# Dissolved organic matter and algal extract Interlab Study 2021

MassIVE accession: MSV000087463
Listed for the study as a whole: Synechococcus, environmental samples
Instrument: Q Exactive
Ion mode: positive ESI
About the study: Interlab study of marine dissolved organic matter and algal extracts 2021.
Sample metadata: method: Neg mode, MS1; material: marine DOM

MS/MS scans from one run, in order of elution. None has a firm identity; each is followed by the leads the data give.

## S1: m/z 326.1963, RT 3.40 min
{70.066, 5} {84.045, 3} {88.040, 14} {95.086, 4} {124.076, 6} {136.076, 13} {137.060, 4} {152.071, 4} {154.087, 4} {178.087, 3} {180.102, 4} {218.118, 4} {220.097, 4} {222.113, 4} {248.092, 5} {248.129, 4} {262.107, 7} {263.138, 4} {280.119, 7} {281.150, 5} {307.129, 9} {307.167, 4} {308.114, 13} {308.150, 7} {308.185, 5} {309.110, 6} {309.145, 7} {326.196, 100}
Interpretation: Tentative composition C17H28NO5+. This scan alone may not settle the call.

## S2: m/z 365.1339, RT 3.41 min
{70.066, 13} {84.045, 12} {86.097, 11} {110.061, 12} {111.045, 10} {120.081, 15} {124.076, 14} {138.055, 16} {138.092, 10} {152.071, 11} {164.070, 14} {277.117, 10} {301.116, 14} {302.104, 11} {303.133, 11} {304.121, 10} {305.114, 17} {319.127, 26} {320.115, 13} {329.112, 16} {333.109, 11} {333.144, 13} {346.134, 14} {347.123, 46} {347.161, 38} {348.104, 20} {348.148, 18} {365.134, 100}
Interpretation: Tentative composition C17H21N2O7+. This scan alone may not settle the call.

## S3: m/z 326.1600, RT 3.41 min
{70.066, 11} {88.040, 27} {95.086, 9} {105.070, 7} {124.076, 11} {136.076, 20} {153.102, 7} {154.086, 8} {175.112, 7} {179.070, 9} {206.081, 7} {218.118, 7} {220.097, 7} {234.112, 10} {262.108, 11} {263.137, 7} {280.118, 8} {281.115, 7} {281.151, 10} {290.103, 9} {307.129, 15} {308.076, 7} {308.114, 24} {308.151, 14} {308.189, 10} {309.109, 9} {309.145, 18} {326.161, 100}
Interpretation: Tentative composition C16H24NO6+. Confidence 0.88.
Peak assignments: 326.161 C16H24NO6+ (precursor); 308.151 C16H22NO5+ (loss of H2O); 280.118 C14H18NO5+ (loss of C2H6O); 262.108 C14H16NO4+ (loss of C2H8O2); 234.112 C13H16NO3+ (loss of C3H8O3); 220.097 C12H14NO3+ (loss of C4H10O3); 218.118 C13H16NO2+ (loss of C3H8O4); 206.081 C11H12NO3+ (loss of C5H12O3); 179.070 C10H11O3+ (loss of C6H13NO3); 175.112 C12H15O+ (loss of C4H9NO5); 154.086 C8H12NO2+ (loss of C8H12O4); 136.076 C8H10NO+ (loss of C8H14O5); 124.076 C7H10NO+; 105.070 C8H9+; 95.086 C7H11+; 88.040 C3H6NO2+; 70.066 C4H8N+

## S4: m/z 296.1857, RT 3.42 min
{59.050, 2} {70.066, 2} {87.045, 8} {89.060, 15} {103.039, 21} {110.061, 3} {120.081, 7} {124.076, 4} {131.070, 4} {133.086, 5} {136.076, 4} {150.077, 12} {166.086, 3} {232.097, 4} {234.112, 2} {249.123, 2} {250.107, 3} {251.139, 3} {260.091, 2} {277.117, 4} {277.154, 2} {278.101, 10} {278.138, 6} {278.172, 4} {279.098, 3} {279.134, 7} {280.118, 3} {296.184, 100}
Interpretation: Small ions: 150.077 C6H8N5+, 136.076 C8H10NO+, 131.070 C6H11O3+, 124.076 C7H10NO+, 120.081 C8H10N+, 110.061 C6H8NO+, 103.039 C4H7O3+, 89.060 C4H9O2+, 87.045 C4H7O2+, 70.066 C4H8N+, 59.050 C3H7O+. Possible markers: 136.076 (tyrosine immonium), 120.081 (phenylalanine immonium), 89.060 (polyethylene glycol unit).

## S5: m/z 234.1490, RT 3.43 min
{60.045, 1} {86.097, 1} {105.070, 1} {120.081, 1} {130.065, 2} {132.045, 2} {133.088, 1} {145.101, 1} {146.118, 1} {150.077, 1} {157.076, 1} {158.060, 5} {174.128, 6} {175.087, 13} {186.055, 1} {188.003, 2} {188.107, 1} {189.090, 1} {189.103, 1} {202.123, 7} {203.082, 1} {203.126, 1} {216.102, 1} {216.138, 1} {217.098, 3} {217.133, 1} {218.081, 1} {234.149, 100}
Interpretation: Ion formula C14H20NO2+; adduct and structure open.

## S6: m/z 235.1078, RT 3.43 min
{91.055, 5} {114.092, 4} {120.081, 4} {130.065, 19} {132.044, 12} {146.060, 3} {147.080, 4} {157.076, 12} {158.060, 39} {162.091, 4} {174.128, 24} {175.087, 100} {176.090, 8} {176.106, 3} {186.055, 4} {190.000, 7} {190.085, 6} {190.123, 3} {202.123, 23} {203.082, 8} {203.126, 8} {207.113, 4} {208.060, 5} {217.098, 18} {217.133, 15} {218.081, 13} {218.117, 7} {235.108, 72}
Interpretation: Likely formula C12H14N2O3 ([M+H]+, ion C12H15N2O3+). Confidence 0.87.
Peak assignments: 235.108 C12H15N2O3+ (precursor); 218.081 C12H12NO3+ (loss of NH3); 217.098 C12H13N2O2+ (loss of H2O); 207.113 C11H15N2O2+ (loss of CO); 203.082 C11H11N2O2+ (loss of CH4O); 186.055 C11H8NO2+ (loss of CH7NO); 175.087 C10H11N2O+ (loss of C2H4O2); 158.060 C10H8NO+ (loss of C2H7NO2); 157.076 C10H9N2+ (loss of C2H6O3); 132.044 C8H6NO+ (loss of C4H9NO2); 130.065 C9H8N+ (loss of C3H7NO3); 114.092 C6H12NO+ (loss of C6H3NO2); 91.055 C7H7+ (loss of C5H8N2O3)
Ranked candidates for C12H14N2O3 [M+H]+: COC(=O)C(N)CC1C(=O)Nc2ccccc21 (in silico), p=0.15; COC(=O)CC1c2ccccc2NC(=O)C1N, p=0.05; COC(=O)C1CC2c3ccccc3NOC2N1, p=0.05; COC(=O)C1CC2(O)c3ccccc3NC2N1, p=0.05; other, p=0.70

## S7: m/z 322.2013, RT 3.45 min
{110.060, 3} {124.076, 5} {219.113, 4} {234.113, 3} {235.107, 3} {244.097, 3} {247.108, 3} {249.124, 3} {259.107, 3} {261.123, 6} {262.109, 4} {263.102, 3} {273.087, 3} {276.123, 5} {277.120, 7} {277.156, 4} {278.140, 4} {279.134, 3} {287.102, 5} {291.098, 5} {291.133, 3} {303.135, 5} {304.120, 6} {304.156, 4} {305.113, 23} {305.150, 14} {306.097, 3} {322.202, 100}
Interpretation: Tentative composition C18H28NO4+.

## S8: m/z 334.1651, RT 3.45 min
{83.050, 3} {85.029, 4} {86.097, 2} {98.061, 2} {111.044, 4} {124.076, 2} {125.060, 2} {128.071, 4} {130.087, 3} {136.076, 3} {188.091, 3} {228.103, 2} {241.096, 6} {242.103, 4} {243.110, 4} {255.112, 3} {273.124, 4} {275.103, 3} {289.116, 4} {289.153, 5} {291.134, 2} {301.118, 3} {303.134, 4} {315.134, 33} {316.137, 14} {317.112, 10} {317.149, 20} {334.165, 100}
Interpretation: Small ions: 136.076 C8H10NO+, 130.087 C6H12NO2+, 128.071 C6H10NO2+, 125.060 C7H9O2+, 124.076 C7H10NO+, 111.044 C6H7O2+, 98.061 C5H8NO+, 86.097 C5H12N+, 85.029 C4H5O2+, 83.050 C5H7O+.

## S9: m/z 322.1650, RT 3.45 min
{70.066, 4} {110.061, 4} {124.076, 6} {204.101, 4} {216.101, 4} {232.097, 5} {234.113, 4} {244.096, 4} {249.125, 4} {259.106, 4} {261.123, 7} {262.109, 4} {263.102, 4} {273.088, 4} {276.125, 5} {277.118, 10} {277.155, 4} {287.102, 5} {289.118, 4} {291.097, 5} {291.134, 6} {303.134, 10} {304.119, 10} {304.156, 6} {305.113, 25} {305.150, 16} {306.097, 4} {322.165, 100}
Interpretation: Tentative composition C17H24NO5+. Another ion of the same compound would help confirm this.

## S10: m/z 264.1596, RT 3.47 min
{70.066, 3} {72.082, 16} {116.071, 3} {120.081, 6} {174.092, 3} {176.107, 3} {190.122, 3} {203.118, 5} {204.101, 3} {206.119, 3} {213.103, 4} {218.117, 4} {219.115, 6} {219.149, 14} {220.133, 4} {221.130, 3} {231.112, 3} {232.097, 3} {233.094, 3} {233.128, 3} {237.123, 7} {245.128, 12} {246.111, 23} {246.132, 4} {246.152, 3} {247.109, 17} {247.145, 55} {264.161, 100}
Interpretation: Likely formula C15H21NO3 ([M+H]+, ion C15H22NO3+).

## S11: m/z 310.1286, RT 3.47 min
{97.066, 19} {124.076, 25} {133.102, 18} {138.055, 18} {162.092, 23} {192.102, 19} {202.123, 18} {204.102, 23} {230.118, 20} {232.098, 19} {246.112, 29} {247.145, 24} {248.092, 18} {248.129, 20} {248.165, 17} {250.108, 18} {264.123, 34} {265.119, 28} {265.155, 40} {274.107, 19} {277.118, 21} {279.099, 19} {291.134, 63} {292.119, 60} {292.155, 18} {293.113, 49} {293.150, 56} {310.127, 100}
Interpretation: Likely formula C15H19NO6 ([M+H]+, ion C15H20NO6+). Confidence 0.81.
Peak assignments: 310.127 C15H20NO6+ (precursor); 292.119 C15H18NO5+ (loss of H2O); 264.123 C14H18NO4+ (loss of CH2O2); 250.108 C13H16NO4+ (loss of C2H4O2); 248.129 C14H18NO3+ (loss of CH2O3); 248.092 C13H14NO4+ (loss of C2H6O2); 232.098 C13H14NO3+ (loss of C2H6O3); 230.118 C14H16NO2+ (loss of CH4O4); 204.102 C12H14NO2+ (loss of C3H6O4); 202.123 C13H16NO+ (loss of C2H4O5); 192.102 C11H14NO2+ (loss of C4H6O4); 162.092 C10H12NO+ (loss of C5H8O5); 138.055 C7H8NO2+ (loss of C8H12O4); 124.076 C7H10NO+ (loss of C8H10O5); 97.066 C6H9O+

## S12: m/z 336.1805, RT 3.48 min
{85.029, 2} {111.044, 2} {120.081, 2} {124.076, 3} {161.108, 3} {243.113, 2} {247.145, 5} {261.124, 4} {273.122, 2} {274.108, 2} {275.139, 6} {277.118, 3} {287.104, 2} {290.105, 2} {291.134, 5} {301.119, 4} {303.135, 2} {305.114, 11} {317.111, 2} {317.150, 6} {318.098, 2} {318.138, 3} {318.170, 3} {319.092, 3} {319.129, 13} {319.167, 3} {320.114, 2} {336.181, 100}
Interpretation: Reads as metal adduct ion. Confidence 0.58.

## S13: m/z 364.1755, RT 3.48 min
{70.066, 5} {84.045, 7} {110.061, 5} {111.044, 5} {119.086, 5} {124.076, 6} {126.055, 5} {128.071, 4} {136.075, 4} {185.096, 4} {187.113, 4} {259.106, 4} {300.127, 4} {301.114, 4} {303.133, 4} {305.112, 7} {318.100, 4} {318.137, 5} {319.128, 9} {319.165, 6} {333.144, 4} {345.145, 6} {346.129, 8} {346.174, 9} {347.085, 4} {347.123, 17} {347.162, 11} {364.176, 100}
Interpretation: Small ions: 126.055 C6H8NO2+, 124.076 C7H10NO+, 119.086 C9H11+, 111.044 C6H7O2+, 110.061 C6H8NO+, 84.045 C4H6NO+, 70.066 C4H8N+. Possible markers: 84.045 (glutamate or glutamine fragment), 70.066 (proline immonium).

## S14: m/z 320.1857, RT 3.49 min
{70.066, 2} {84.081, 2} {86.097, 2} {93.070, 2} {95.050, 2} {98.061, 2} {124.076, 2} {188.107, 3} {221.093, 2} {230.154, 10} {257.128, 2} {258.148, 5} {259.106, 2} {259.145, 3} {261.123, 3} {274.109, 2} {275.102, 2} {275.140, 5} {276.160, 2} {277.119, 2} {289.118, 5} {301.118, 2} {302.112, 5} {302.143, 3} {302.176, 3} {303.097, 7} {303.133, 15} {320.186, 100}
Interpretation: Tentative composition C18H26NO4+.

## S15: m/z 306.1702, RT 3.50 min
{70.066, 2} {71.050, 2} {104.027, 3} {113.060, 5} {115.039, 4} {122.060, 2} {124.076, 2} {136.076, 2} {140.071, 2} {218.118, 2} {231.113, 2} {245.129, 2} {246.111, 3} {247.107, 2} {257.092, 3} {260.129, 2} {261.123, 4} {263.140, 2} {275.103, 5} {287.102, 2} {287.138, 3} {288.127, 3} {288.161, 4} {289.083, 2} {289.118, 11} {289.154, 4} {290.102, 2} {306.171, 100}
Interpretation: Tentative composition C17H24NO4+. This scan alone may not settle the call.

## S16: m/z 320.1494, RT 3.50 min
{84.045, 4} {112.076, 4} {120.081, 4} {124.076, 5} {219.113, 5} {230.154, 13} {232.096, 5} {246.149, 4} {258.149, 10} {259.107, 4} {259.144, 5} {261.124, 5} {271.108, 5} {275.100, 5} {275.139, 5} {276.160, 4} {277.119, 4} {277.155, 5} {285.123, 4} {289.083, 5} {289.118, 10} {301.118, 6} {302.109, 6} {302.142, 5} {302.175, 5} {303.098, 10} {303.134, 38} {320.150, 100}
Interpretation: Tentative composition C17H22NO5+.

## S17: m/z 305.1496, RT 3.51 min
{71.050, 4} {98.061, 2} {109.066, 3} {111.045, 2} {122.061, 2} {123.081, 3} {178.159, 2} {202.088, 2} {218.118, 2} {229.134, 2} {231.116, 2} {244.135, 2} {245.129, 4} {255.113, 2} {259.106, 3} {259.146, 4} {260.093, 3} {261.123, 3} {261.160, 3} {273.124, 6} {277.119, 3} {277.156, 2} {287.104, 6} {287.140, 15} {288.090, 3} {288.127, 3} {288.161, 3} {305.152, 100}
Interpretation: Tentative composition C16H21N2O4+. Confidence 0.89.
Peak assignments: 305.152 C16H21N2O4+ (precursor); 287.140 C16H19N2O3+ (loss of H2O); 277.156 C15H21N2O3+ (loss of CO); 277.119 C14H17N2O4+ (loss of C2H4); 273.124 C15H17N2O3+ (loss of CH4O); 261.160 C15H21N2O2+ (loss of CO2); 261.123 C14H17N2O3+ (loss of C2H4O); 260.093 C14H14NO4+ (loss of C2H7N); 255.113 C15H15N2O2+ (loss of CH6O2); 245.129 C14H17N2O2+ (loss of C2H4O2); 244.135 C15H18NO2+ (loss of CH3NO2); 229.134 C14H17N2O+ (loss of C2H4O3); 218.118 C13H16NO2+ (loss of C3H5NO2); 202.088 C12H12NO2+ (loss of C4H9NO2); 122.061 C7H8NO+ (loss of C9H13NO3); 111.045 C6H7O2+ (loss of C10H14N2O2); 109.066 C7H9O+ (loss of C9H12N2O3); 98.061 C5H8NO+; 71.050 C4H7O+
Ranked candidates for C16H20N2O4 [M+H]+: CCC1=C(C=C2NC(=O)C(CCC(=O)O)=C2C)NC(=O)C1C, p=0.06; CCC1C(=O)NC(C=C2NC(=O)C(CCC(=O)O)=C2C)=C1C, p=0.04; CC1CCC2C(OC(=O)C23CCN=N3)C2(C)C(=O)C=CC12O, p=0.03; other, p=0.87

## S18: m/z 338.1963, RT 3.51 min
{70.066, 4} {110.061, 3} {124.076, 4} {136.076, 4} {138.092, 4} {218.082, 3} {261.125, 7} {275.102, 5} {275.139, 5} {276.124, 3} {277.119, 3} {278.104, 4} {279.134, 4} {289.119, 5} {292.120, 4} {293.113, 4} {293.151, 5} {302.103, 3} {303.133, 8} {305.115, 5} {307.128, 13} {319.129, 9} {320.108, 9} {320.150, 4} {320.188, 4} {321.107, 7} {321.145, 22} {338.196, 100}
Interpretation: Ion formula C18H28NO5+; adduct and structure open. This scan alone may not settle the call.

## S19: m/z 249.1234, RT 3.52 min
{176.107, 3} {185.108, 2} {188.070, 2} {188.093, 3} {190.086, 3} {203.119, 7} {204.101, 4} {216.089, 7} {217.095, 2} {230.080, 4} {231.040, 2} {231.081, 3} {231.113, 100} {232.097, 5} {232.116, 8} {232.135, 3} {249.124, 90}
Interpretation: Likely formula C13H16N2O3 ([M+H]+, ion C13H17N2O3+). Confidence 0.71.
Peak assignments: 249.124 C13H17N2O3+ (precursor); 232.097 C13H14NO3+ (loss of NH3); 231.113 C13H15N2O2+ (loss of H2O); 203.119 C12H15N2O+ (loss of CH2O2)
Ranked candidates for C13H16N2O3 [M+H]+: CC1=C(N2CC2)C(=O)C(CCO)=C(N2CC2)C1=O, p=0.07; Cc1c(CO)c2c(n1C)C(=O)C=C(N(C)C)C2=O, p=0.07; other, p=0.86
